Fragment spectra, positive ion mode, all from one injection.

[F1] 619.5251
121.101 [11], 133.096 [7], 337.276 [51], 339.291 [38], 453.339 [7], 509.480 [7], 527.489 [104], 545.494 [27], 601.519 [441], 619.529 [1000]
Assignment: Ion formula probably C39H71O5+. Elutes at 7.7 min.
Peak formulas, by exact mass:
- m/z 337.276 C21H37O3+
- m/z 339.291 C21H39O3+
- m/z 545.494 C36H65O3+ loss of C3H6O2
- m/z 601.519 C39H69O4+ loss of H2O
- m/z 619.529 precursor

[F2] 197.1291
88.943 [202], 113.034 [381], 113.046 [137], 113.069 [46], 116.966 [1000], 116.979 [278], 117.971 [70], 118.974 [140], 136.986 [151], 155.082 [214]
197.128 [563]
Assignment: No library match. Formula: undetermined. Precursor loses C3H6 to 155.082. Small ions: 113.034 C4H5N2O2+. Elutes at 8.6 min.

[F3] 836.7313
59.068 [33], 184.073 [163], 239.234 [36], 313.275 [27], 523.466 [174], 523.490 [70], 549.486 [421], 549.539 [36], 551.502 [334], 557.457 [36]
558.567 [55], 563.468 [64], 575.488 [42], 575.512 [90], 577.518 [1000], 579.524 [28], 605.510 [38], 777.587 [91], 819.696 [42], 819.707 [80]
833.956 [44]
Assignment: Ion formula probably C51H98NO7+. Confidence 0.67. Elutes at 9.8 min.
Peak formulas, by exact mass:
- m/z 184.073 C9H12O4+•
- m/z 549.486 C35H65O4+
- m/z 551.502 C35H67O4+
- m/z 563.468 C35H63O5+
- m/z 575.488 C33H67O7+
- m/z 577.518 C37H69O4+
- m/z 819.707 C51H95O7+ loss of NH3

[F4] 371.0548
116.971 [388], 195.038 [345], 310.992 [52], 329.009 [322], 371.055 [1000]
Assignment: Reads as metal adduct ion. Confidence 0.78. Elutes at 6.9 min.

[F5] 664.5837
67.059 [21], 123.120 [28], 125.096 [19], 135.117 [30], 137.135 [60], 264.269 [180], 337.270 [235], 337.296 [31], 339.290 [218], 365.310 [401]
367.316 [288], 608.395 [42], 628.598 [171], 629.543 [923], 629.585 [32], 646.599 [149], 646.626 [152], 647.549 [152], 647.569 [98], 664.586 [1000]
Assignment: The ion is C41H78NO5+. This scan alone may not settle the call. Elutes at 8.2 min.

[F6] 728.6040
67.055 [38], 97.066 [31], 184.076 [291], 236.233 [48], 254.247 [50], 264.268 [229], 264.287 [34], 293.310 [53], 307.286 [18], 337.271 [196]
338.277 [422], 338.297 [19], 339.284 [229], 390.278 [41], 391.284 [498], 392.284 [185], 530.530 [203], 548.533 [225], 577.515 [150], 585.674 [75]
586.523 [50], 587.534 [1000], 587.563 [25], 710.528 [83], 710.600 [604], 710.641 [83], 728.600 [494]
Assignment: Ion formula probably C42H82NO8+. Elutes at 6.8 min.

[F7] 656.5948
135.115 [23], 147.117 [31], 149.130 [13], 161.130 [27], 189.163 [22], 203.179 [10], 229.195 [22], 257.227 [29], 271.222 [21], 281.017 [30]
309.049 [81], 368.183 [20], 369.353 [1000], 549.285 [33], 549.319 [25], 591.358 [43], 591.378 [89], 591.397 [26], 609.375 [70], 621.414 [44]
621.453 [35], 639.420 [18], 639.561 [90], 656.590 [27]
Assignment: Ion C43H78NO3+, likely [M+NH4]+ of C43H74O3; structure open. This scan alone may not settle the call. Confidence 0.71. Elutes at 9.5 min.
Peak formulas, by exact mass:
- m/z 369.353 C27H45+

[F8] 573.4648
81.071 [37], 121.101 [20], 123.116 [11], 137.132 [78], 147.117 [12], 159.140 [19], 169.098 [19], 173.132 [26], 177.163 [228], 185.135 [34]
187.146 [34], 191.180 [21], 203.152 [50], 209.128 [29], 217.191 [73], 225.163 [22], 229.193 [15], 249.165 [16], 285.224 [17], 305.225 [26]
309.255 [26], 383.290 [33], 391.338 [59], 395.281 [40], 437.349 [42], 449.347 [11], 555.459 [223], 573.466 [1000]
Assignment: Ion formula probably C40H61O2+. Class: Prenol lipids. Confidence 0.59. Elutes at 6.9 min.
Peak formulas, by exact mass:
- m/z 121.101 C9H13+
- m/z 147.117 C11H15+
- m/z 173.132 C13H17+
- m/z 177.163 C13H21+
- m/z 191.180 C14H23+
- m/z 225.163 C17H21+
- m/z 249.165 C19H21+
- m/z 285.224 C20H29O+
- m/z 391.338 C29H43+
- m/z 555.459 C40H59O+ loss of H2O
- m/z 573.466 precursor
Possible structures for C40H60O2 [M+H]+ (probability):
- Kitol, CC(C=CC1=C(C)CCCC1(C)C)=CC=CC1(C)C(C=C(C)C=CC2=C(C)CCCC2(C)C)C=C(C)C(CO)C1CO (40%)
- none of these (60%)

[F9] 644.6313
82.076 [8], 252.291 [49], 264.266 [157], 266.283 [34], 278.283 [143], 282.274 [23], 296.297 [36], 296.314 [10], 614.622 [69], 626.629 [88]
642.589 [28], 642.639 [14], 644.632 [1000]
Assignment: The ion is C43H82NO2+. This scan alone may not settle the call. Elutes at 8.6 min.

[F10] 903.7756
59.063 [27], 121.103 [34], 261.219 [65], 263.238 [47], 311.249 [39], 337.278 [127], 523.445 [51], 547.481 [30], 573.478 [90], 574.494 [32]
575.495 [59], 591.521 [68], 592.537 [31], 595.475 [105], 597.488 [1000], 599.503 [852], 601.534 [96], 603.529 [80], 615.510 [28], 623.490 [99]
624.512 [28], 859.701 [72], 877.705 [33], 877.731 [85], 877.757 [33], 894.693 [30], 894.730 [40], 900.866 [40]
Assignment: Ion formula probably C60H103O5+. Elutes at 9.9 min.
Peak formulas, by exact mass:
- m/z 263.238 C18H31O+
- m/z 595.475 C39H63O4+
- m/z 597.488 C39H65O4+
- m/z 599.503 C39H67O4+
- m/z 601.534 C43H69O+

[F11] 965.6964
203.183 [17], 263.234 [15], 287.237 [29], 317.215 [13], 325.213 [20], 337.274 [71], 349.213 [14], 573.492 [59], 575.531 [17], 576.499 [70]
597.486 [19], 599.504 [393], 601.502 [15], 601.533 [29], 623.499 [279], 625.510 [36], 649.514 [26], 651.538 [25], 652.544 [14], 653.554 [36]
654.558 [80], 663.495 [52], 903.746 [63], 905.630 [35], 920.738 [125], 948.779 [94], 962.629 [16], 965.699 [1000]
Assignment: Ion formula probably C61H98KO6+. Elutes at 10.0 min.
Peak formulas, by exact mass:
- m/z 287.237 C20H31O+
- m/z 325.213 C17H34KO3+
- m/z 337.274 C21H37O3+
- m/z 573.492 C37H65O4+
- m/z 599.504 C39H67O4+
- m/z 625.510 C43H70K+
- m/z 649.514 C45H70K+
- m/z 653.554 C43H73O4+
- m/z 654.558 C43H74O4+•
- m/z 965.699 precursor

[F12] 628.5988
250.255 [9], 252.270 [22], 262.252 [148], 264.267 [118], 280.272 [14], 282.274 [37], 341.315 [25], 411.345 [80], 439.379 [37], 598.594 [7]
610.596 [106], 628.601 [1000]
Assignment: The ion is C42H78NO2+. This scan alone may not settle the call. Elutes at 8.2 min.

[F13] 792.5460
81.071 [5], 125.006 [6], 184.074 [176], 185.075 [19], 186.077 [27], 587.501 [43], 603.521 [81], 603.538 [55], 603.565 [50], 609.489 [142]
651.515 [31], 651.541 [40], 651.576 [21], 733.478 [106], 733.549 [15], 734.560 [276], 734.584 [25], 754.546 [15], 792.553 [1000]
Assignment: Ion formula probably C45H79NO8P+. Confidence 0.64. Elutes at 6.0 min.
Peak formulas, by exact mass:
- m/z 184.074 C5H15NO4P+
- m/z 587.501 C38H67O4+
- m/z 603.538 C39H71O4+
- m/z 651.515 C39H72O5P+
- m/z 651.576 C44H75O3+
- m/z 733.478 C42H70O8P+ loss of C3H9N
- m/z 792.553 precursor

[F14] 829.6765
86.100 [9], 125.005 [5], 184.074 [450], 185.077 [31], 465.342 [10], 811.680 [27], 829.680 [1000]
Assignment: Ion formula probably C47H94N2O7P+. Confidence 0.64. Elutes at 6.6 min.
Peak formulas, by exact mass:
- m/z 184.074 C5H15NO4P+
- m/z 829.680 precursor

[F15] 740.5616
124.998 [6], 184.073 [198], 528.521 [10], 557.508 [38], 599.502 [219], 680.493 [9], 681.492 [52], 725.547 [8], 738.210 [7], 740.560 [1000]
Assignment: Ion formula probably C42H79NO7P+. This scan alone may not settle the call. Confidence 0.85. Elutes at 6.0 min.
Peak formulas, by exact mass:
- m/z 184.073 C5H15NO4P+
- m/z 599.502 C39H67O4+
- m/z 740.560 precursor

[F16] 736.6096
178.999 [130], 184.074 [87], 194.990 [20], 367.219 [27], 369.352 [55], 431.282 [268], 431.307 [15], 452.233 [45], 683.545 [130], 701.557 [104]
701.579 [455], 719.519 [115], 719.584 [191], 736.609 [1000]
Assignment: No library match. Formula: undetermined. Precursor loses NH3 to 719.584, H2O + NH3 to 701.579. Elutes at 9.0 min.

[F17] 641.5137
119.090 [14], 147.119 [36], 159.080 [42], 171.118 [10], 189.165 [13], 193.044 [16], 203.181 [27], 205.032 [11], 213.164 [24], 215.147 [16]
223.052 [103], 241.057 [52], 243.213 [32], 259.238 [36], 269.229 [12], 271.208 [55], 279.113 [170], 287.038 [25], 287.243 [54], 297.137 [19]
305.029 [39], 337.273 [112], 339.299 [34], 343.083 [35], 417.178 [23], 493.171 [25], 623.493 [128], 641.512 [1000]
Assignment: Ion formula probably C41H69O5+. This scan alone may not settle the call. Elutes at 7.2 min.

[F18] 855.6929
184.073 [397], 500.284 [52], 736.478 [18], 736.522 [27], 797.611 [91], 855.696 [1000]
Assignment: Ion formula probably C49H96N2O7P+. Elutes at 6.6 min.
Peak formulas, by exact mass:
- m/z 184.073 C5H15NO4P+
- m/z 855.696 precursor

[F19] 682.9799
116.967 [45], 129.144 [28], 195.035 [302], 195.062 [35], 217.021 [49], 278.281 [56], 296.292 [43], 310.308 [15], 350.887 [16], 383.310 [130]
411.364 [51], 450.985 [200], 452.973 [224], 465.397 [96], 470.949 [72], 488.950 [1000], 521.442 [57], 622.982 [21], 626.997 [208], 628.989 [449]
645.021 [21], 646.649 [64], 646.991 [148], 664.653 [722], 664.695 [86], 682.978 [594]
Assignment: Reads as inorganic or metal-containing ion. This scan alone may not settle the call. Confidence 0.78. Elutes at 8.8 min.

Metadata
Source given for the study: Homo sapiens/Rattus norvegicus
Method: QTOF positive mode
Dataset: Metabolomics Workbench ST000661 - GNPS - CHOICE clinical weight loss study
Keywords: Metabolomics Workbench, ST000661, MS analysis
